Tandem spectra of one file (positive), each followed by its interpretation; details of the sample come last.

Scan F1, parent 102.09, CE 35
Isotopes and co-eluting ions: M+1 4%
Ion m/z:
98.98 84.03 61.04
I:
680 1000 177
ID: Best ion formula, uncertain: C5H12NO+. This scan alone may not settle the call. Retention time: 26.3 min.

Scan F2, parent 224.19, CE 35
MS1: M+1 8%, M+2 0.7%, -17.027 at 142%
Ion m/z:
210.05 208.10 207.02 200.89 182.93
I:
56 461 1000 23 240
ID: Best ion formula, uncertain: C10H26NO4+. This ion alone may not settle the call. Retention time: 27.1 min.

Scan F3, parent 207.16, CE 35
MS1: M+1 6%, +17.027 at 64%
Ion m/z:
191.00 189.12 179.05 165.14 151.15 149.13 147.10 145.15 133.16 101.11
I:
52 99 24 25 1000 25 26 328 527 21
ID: Best ion formula, uncertain: C10H23O4+. This scan alone may not settle the call. Retention time: 27.3 min.

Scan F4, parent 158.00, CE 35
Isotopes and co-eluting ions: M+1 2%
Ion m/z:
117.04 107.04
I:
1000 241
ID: Likely inorganic or metal-containing ion. This scan alone may not settle the call. Retention time: 27.1 min.

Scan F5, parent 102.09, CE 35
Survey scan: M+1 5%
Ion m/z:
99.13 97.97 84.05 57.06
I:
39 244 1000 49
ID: Best ion formula, uncertain: C5H12NO+. Retention time: 26.7 min.

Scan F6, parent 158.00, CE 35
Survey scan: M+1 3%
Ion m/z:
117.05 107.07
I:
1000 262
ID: Likely inorganic or metal-containing ion. This scan alone may not settle the call. Retention time: 26.8 min.

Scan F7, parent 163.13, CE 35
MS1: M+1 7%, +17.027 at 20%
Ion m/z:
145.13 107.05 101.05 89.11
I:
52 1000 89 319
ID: Best ion formula, uncertain: C8H19O3+. This scan alone may not settle the call. Retention time: 26.2 min.

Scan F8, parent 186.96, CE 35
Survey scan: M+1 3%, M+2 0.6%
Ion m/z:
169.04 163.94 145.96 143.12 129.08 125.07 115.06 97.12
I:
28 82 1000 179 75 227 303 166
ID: Likely inorganic or metal-containing ion. This scan alone may not settle the call. Retention time: 26.4 min.

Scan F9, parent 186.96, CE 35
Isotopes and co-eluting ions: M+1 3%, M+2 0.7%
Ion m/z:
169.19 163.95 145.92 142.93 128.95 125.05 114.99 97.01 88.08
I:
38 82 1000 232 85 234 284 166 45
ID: Likely inorganic or metal-containing ion. This scan alone may not settle the call. Retention time: 26.4 min.

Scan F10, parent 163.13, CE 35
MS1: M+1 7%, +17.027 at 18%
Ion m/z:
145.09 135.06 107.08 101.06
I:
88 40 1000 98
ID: Best ion formula, uncertain: C8H19O3+. Retention time: 26.3 min.

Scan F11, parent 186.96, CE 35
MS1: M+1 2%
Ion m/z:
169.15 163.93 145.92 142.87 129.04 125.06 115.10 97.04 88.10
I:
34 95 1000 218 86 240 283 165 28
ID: Likely inorganic or metal-containing ion. This scan alone may not settle the call. Retention time: 26.4 min.

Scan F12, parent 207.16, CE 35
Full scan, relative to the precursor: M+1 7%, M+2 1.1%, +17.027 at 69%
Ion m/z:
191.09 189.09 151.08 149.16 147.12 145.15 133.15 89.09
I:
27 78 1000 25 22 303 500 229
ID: Best ion formula, uncertain: C10H23O4+. This scan alone may not settle the call. Retention time: 27.2 min.

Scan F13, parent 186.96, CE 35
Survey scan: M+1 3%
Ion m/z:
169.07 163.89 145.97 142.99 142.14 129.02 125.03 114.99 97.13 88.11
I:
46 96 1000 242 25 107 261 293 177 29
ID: Likely inorganic or metal-containing ion. This scan alone may not settle the call. Retention time: 26.1 min.

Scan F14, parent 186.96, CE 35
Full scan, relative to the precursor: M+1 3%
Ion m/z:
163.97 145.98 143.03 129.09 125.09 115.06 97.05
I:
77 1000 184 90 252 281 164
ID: Likely inorganic or metal-containing ion. This scan alone may not settle the call. Retention time: 26.6 min.

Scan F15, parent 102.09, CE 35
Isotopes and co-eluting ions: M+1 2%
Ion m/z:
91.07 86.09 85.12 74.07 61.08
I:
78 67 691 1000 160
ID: Composition C5H12NO+; not identified further. This scan alone may not settle the call. Retention time: 26.4 min.

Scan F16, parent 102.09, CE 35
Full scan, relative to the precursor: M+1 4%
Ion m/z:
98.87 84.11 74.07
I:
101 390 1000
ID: Best ion formula, uncertain: C5H12NO+. This scan alone may not settle the call. Retention time: 26.2 min.

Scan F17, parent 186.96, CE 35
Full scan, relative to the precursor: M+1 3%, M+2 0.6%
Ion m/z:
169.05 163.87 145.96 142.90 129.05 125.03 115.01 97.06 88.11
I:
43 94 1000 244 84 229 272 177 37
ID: Likely inorganic or metal-containing ion. This scan alone may not settle the call. Retention time: 26.5 min.

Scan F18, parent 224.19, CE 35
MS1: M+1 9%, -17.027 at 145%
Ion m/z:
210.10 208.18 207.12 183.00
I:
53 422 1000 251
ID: Best ion formula, uncertain: C10H26NO4+. This ion alone may not settle the call. Retention time: 27.2 min.

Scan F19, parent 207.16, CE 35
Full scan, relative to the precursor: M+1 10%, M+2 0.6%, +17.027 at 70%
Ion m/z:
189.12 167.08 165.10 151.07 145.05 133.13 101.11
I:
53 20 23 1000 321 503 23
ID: Best ion formula, uncertain: C10H23O4+. This scan alone may not settle the call. Retention time: 27.1 min.

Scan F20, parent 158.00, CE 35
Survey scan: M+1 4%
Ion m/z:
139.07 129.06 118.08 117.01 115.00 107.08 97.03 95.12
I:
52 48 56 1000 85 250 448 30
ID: Likely inorganic or metal-containing ion. This scan alone may not settle the call. Retention time: 26.7 min.

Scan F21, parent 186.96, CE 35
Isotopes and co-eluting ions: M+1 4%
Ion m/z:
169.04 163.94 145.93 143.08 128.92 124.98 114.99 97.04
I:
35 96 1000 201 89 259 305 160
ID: Likely inorganic or metal-containing ion. This scan alone may not settle the call. Retention time: 26.5 min.

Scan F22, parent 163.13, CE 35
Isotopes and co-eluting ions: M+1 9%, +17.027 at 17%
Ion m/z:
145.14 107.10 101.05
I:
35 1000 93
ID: Best ion formula, uncertain: C8H19O3+. This scan alone may not settle the call. Retention time: 26.2 min.

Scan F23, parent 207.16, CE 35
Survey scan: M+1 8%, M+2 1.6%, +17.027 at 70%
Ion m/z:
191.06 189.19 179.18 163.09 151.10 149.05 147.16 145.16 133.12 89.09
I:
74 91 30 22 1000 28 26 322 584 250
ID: Best ion formula, uncertain: C10H23O4+. This scan alone may not settle the call. Retention time: 27.3 min.

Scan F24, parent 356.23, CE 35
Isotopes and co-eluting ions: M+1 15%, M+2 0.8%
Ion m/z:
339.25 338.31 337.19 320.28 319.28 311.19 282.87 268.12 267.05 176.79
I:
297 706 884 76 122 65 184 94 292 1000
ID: Best ion formula, uncertain: C15H34NO8+. The call may need more than this one scan. Retention time: 26.5 min.

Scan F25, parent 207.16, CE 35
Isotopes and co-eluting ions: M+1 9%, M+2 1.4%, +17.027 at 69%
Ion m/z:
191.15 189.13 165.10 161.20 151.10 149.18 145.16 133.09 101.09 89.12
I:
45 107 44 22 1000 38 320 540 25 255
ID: Best ion formula, uncertain: C10H23O4+. Retention time: 27.2 min.
Possible structures for C10H22O4 [M+H]+ (probability): Triethylene glycol monobutyl ether, CCCCOCCOCCOCCO: 11% | 1-tert-butylperoxy-3-propoxypropan-2-ol, CCCOCC(O)COOC(C)(C)C: 4% | none of these: 85%

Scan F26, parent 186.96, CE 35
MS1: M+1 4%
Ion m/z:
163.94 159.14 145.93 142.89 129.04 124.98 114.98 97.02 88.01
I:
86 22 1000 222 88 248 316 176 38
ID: Likely inorganic or metal-containing ion. Retention time: 26.2 min.

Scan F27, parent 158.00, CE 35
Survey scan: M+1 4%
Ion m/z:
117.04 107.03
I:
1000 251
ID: Likely inorganic or metal-containing ion. This scan alone may not settle the call. Retention time: 26.9 min.

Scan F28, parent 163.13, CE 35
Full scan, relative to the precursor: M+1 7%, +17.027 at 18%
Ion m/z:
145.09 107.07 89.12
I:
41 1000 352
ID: Composition C8H19O3+; not identified further. This scan alone may not settle the call. Retention time: 26.1 min.
Possible structures for C8H18O3 [M+H]+ (probability): Diethylene glycol diethyl ether, CCOCCOCCOCC: 14% | none of these: 86%

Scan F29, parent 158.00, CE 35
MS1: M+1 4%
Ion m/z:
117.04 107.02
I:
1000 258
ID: Likely inorganic or metal-containing ion. This scan alone may not settle the call. Retention time: 27.0 min.

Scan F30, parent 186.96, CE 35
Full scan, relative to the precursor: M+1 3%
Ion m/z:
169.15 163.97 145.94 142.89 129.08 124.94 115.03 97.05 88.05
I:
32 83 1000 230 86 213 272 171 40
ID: Likely inorganic or metal-containing ion. This scan alone may not settle the call. Retention time: 26.7 min.

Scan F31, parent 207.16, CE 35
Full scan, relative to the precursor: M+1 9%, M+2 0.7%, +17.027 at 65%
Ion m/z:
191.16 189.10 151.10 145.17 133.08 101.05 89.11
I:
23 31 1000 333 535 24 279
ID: Best ion formula, uncertain: C10H23O4+. This scan alone may not settle the call. Retention time: 27.1 min.

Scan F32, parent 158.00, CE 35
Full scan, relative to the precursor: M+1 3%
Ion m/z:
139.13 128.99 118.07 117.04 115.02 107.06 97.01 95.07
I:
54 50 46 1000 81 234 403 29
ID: Likely inorganic or metal-containing ion. This scan alone may not settle the call. Retention time: 26.7 min.

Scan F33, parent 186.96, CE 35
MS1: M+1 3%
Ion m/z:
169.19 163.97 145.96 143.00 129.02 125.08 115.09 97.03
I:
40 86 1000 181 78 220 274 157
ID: Likely inorganic or metal-containing ion. This scan alone may not settle the call. Retention time: 26.7 min.

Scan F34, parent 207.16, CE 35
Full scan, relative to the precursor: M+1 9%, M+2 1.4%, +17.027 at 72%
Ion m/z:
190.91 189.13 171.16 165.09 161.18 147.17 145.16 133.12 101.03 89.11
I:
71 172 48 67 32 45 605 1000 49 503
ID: Best ion formula, uncertain: C10H23O4+. This scan alone may not settle the call. Retention time: 27.2 min.
Possible structures for C10H22O4 [M+H]+ (probability): Triethylene glycol monobutyl ether, CCCCOCCOCCOCCO: 7% | 1-tert-butylperoxy-3-propoxypropan-2-ol, CCCOCC(O)COOC(C)(C)C: 3% | none of these: 90%

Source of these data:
Listed for the study as a whole: Physcomitrium patens, blank sample
Acquired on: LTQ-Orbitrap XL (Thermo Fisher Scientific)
Run details: tissue: gametophore; strain: Gransden; treatment: control
Project: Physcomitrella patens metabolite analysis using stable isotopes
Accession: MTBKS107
